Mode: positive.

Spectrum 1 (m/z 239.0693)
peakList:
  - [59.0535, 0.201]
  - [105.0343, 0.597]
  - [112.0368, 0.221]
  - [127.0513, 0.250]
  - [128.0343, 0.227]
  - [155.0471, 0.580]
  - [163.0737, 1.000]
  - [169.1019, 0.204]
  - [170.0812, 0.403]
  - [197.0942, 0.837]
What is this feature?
No annotation. RT 64 s.

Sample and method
Organism: Rattus norvegicus
Material: mammary gland fat pad
Method: QTOF positive mode
Dataset: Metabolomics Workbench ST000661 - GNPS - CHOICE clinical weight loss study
